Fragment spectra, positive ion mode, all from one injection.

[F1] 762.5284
• 184.073|58 "C5H15NO4P+"
• 309.242|48 "C19H33O3+"
• 311.258|1000 "C19H35O3+"
• 337.274|974 "C21H37O3+"
• 339.286|84
• 372.322|17
• 399.247|21
• 413.260|21
• 413.276|13
• 465.264|11
• 573.478|33
• 573.507|15
• 577.520|234 "C37H69O4+"
• 603.442|13
• 603.521|18
• 621.480|33
• 621.515|20
• 709.455|14
• 709.483|31
• 727.498|164
• 744.516|11
• 744.552|11
• 744.594|12
• 745.445|20
• 745.501|406 "C40H74O10P+"
• 762.523|956 "C40H77NO10P+ precursor"
Which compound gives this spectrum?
Ion formula probably C40H77NO10P+. RT 4.7 min.

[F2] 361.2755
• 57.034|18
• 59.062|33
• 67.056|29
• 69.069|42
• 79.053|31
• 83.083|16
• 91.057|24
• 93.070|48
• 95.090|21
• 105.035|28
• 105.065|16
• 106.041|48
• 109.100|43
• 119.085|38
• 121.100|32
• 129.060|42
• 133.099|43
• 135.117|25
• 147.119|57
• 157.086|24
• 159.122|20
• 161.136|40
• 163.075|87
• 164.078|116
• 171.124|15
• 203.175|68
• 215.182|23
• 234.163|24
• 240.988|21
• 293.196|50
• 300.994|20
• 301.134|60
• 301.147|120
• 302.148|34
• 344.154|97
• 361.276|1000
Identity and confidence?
Low-mass fragments fit 157.086 C8H13O3+, 135.117 C10H15+, 121.100 C9H13+, 119.085 C9H11+, 109.100 C8H13+, 105.065 C3H9N2O2+, 93.070 C7H9+, 69.069 C5H9+, 57.034 C3H5O+. Formula: undetermined. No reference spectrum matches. RT 5.3 min.

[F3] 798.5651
• 113.134|8
• 149.022|97
• 167.033|32 "C8H7O4+"
• 184.072|109 "C5H15NO4P+"
• 261.149|20 "C16H21O3+"
• 279.161|40
• 389.228|5
• 391.286|462
• 392.291|9
• 407.253|6
• 408.311|12
• 496.339|5
• 519.479|13
• 520.490|27 "C37H62N+"
• 613.491|6
• 639.507|8
• 657.521|8
• 739.499|13
• 762.502|6
• 780.555|291 "C44H79NO8P+"
• 781.621|10
• 798.565|1000 "C44H81NO9P+ precursor"
What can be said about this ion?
Ion C44H81NO9P+, likely [M+H]+ of C44H80NO9P; structure open. This scan alone may not settle the call. Estimated probability 0.83. RT 4.9 min.

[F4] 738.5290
• 184.074|29
• 285.242|78 "C17H33O3+"
• 311.259|880 "C19H35O3+"
• 313.274|1000 "C19H37O3+"
• 339.290|77 "C21H39O3+"
• 375.258|15
• 549.486|59 "C35H65O4+"
• 597.484|15
• 623.502|10
• 685.484|49 "C38H70O8P+"
• 703.492|113 "C38H72O9P+"
• 721.505|509 "C38H74O10P+"
• 738.527|637 "C38H77NO10P+ precursor"
Best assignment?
Ion formula probably C38H77NO10P+. RT 5.0 min.

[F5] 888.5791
• 184.070|12
• 297.253|15
• 385.274|817 "C25H37O3+"
• 387.291|352 "C25H39O3+"
• 389.305|1000 "C25H41O3+"
• 519.485|21
• 519.521|15
• 520.496|14
• 611.500|136
• 699.520|29
• 699.545|14
• 724.566|12
• 829.493|12
• 830.539|23
• 830.573|32
• 835.505|23
• 853.537|123 "C50H78O9P+"
• 870.607|21
• 871.545|513 "C50H80O10P+"
• 885.766|11
• 888.577|807 "C50H83NO10P+ precursor"
Best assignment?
Ion formula probably C50H83NO10P+. RT 5.2 min.

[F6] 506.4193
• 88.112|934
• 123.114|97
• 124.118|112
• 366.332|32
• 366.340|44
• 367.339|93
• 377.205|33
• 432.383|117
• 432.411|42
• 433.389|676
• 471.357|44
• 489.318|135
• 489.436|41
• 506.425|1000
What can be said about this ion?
Low-mass fragments fit 88.112 C5H14N+. Tentative formulas, best first: C31H56NO4+ (score 0.29, explains 46%). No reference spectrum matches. RT 4.8 min.

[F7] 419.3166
• 57.072|55
• 71.087|117 "C5H11+"
• 85.102|82 "C6H13+"
• 121.026|15
• 127.147|113 "C9H19+"
• 149.022|670 "C8H5O3+"
• 167.034|34 "C8H7O4+"
• 275.164|165 "C17H23O3+"
• 293.172|89
• 419.314|1000 "C26H43O4+ precursor"
What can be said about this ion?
[M+H]+ of C26H42O4; a weak lead is Diisononyl phthalate, CC(C)CCCCCCOC(=O)c1ccccc1C(=O)OCCCCCCC(C)C or something close to it. Class: Benzene and substituted derivatives. Estimated probability 0.63. RT 4.8 min.
Ranked candidates for C26H42O4 [M+H]+: Diisononyl phthalate, CC(C)CCCCCCOC(=O)c1ccccc1C(=O)OCCCCCCC(C)C, p=0.63; Bis(3,5,5-trimethylhexyl) phthalate, CC(CCOC(=O)c1ccccc1C(=O)OCCC(C)CC(C)(C)C)CC(C)(C)C, p=0.08; something else, p=0.29

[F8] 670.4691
• 119.086|146 "C9H11+"
• 267.270|25
• 385.297|28
• 413.325|79 "C24H45O5+"
• 515.374|65 "C32H51O5+"
• 519.370|44
• 529.447|17
• 533.384|151 "C32H53O6+"
• 555.512|14
• 653.445|1000 "C40H61O7+"
• 670.469|621 "C40H64NO7+ precursor"
Which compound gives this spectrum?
Ion C40H64NO7+, likely [M+NH4]+ of C40H60O7; structure open. Estimated probability 0.79. RT 5.4 min.
Ranked candidates for C40H60O7 [M+NH4]+: CCCCCCCCCCCCCCCCCC(=O)OCC(O)C1OC(c2ccc(C)cc2)OC2COC(c3ccc(C)cc3)OC21, p=0.30; CCCCCCCCCCCCCCCCCC(=O)OCC(O)C1OC(c2ccc(C)c(C)c2)OC2COC(c3ccccc3)OC21 (in silico), p=0.03; CCCCCCCCCCCCCCCC(=O)OCC(O)C1OC(c2ccc(CC)cc2)OC2COC(c3ccc(CC)cc3)OC21 (in silico), p=0.03; something else, p=0.64

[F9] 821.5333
• 293.225|11
• 311.235|18
• 339.290|1000 "C21H39O3+"
• 385.274|585 "C25H37O3+"
• 649.521|35
• 785.518|15
• 803.527|88
• 821.534|832 "C46H78O10P+ precursor"
What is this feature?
Ion formula probably C46H78O10P+. RT 5.2 min.

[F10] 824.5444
• 184.070|387
• 325.275|1000 "C20H37O3+"
• 339.287|37
• 385.274|649 "C25H37O3+"
• 547.470|40 "C35H63O4+"
• 551.509|288 "C38H65NO+•"
• 556.462|29
• 641.498|81
• 647.518|32
• 665.531|38
• 683.499|34
• 737.535|29
• 765.496|147 "C42H72NO9P+•"
• 766.584|33
• 771.500|49
• 781.496|35
• 789.505|126 "C45H74O9P+"
• 789.572|30
• 806.568|868
• 807.523|465
What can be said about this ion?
Ion C45H79NO10P+, likely [M+H]+ of C45H78NO10P; structure open. Estimated probability 0.85. RT 4.9 min.

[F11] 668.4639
• 59.061|6
• 93.070|5
• 145.104|10
• 157.098|8
• 171.118|5
• 175.147|7
• 185.144|6
• 203.180|11
• 210.229|6
• 269.216|21
• 277.215|7
• 308.197|127 "C14H31NO4P+"
• 313.277|7
• 341.300|7
• 361.274|283 "C23H37O3+"
• 382.233|8
• 458.407|12
• 484.281|24 "C25H43NO6P+"
• 527.447|76 "C35H59O3+"
• 529.343|12
• 533.436|6
• 551.492|19
• 553.503|205
• 583.459|10
• 615.499|17
• 615.531|7
• 633.510|34
• 633.541|17
• 650.441|28
• 651.424|7
• 651.518|7
• 668.465|1000 "C37H67NO7P+ precursor"
Which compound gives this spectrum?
Probably PE O-32:5, C37H66NO7P, as [M+H]+. Estimated probability 0.76. RT 5.3 min.

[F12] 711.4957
• 528.476|625 "C35H62NO2+"
• 652.468|1000 "C41H64O6+•"
What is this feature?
Ion formula probably C42H67N2O7+. Another ion of the same compound would help confirm this. Estimated probability 0.82. RT 5.4 min.

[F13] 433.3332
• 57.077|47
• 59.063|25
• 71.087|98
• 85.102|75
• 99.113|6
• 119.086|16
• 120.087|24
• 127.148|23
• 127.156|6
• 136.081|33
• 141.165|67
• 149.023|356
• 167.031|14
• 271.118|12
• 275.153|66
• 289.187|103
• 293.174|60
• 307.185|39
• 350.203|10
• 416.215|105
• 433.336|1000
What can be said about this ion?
Low-mass fragments fit 127.148 C9H19+. Formula: undetermined. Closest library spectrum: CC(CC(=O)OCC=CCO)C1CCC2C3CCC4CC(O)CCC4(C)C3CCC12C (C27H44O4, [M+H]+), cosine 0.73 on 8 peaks; too weak to name it. RT 5.1 min.

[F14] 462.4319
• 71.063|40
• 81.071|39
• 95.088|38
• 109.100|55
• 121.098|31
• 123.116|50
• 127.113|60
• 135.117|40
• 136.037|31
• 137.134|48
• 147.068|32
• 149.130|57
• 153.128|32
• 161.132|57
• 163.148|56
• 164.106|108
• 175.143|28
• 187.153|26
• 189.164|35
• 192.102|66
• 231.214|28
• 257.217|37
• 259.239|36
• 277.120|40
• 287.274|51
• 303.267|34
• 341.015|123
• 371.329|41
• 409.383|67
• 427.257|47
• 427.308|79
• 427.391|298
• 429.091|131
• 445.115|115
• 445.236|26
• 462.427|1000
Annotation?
Ion formula probably C30H56NO2+. RT 5.2 min.

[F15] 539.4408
• 59.064|25
• 149.097|135
• 163.107|34
• 163.119|15
• 189.093|24
• 190.119|21
• 191.104|192
• 193.079|16
• 206.114|44
• 208.129|103
• 217.097|11
• 234.116|97
• 235.096|51 "C13H15O4+"
• 252.119|111
• 252.134|59
• 261.098|28
• 261.109|76
• 261.148|19
• 270.134|70 "C13H20NO5+"
• 281.057|20
• 302.135|27
• 487.370|43
• 495.302|13
• 522.415|1000 "C31H56NO5+"
Best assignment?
Ion formula probably C31H59N2O5+. Estimated probability 0.56. RT 5.2 min.

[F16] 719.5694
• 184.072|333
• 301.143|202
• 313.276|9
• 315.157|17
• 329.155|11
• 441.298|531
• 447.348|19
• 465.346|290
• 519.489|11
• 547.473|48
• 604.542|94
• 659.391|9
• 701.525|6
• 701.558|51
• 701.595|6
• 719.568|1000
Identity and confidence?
Tentative formulas, best first: C39H80N2O7P+ (score 0.61, explains 93%). If right, neutral C39H79N2O7P, [M+H]+. Under C39H80N2O7P+: assigned ions: 701.558 C39H78N2O6P+, 604.542 C35H75NO4P+, 465.346 C23H50N2O5P+, 441.298 C21H46O7P+, 184.072 C5H15NO4P+. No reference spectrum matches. RT 4.8 min.

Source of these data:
Sample origin: Mus musculus
Treatment: adipocyte conditioned medium, palmitate + oleate
Method: QTOF positive mode
Genotype: wild type
Material: macrophages
Study: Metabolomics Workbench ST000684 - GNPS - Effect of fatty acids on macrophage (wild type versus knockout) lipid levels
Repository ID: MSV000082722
